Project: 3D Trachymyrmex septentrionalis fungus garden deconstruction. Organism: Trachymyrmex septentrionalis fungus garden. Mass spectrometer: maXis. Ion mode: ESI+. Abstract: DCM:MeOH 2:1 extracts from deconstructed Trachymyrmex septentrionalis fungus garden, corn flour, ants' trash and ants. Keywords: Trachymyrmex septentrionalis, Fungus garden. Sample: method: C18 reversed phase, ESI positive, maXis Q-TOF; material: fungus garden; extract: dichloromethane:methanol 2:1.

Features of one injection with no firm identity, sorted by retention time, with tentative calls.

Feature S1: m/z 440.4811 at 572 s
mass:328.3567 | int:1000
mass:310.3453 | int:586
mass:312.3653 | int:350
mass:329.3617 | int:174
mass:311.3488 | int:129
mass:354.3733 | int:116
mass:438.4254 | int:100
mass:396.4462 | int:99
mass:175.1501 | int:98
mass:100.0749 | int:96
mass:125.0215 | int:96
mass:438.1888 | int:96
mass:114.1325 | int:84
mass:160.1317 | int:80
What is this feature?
Fragments: 328.3567 C21H46NO+, 312.3653 C21H46N+. Tentative composition C29H62NO+.

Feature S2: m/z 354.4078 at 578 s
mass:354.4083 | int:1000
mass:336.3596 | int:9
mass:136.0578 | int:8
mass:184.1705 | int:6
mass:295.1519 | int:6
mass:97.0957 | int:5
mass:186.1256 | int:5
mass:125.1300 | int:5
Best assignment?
Tentative composition C24H52N+. This scan alone may not settle the call.

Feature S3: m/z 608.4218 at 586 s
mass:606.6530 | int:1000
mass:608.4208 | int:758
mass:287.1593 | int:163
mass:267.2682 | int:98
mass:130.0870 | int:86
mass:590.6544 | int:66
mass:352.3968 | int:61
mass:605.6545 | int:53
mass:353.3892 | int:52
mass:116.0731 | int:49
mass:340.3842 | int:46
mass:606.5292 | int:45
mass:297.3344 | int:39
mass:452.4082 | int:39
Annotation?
Tentative composition C36H60NNaO3P+. Another ion of the same compound would help confirm this.

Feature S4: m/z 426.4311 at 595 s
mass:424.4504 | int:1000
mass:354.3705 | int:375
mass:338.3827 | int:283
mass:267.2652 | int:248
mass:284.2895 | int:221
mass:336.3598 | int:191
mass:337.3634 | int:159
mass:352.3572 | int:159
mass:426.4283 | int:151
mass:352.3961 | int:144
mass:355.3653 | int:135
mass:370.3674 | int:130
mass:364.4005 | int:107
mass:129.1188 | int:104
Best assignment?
Tentative composition C27H56NO2+. This scan alone may not settle the call. Much of the strong signal is not assigned to this ion.

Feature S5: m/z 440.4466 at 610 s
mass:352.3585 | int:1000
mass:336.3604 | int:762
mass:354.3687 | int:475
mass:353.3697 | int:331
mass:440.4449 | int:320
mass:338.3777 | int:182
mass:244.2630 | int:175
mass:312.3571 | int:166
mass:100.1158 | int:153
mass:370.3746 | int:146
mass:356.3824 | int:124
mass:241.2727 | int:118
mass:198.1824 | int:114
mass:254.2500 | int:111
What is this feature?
Assigned ions: 352.3585 C23H46NO+, 338.3777 C23H48N+, 244.2630 C15H34NO+. Tentative composition C28H58NO2+.

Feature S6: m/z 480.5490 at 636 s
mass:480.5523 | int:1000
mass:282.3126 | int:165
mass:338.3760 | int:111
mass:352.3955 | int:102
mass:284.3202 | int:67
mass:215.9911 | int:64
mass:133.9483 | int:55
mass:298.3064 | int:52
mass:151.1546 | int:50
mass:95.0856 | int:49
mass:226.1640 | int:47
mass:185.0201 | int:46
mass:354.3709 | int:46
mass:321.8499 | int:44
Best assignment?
Tentative composition C33H70N+. This scan alone may not settle the call.

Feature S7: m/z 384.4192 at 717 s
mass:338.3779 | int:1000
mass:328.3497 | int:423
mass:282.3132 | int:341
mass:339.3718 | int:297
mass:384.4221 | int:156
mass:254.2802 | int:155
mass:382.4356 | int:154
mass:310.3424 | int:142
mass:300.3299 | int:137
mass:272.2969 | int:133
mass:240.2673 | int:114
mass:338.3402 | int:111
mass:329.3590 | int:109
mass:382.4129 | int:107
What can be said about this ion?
Mass differences fit C2H6O to 338.3779. The ion is C25H54NO+. This scan alone may not settle the call.

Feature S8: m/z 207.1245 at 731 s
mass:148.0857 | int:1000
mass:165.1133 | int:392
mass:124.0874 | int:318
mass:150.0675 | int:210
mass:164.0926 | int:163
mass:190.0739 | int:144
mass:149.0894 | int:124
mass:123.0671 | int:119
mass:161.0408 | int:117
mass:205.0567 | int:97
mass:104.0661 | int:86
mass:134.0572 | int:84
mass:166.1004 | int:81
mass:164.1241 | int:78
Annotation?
The ion is C10H15N4O+. This scan alone may not settle the call.
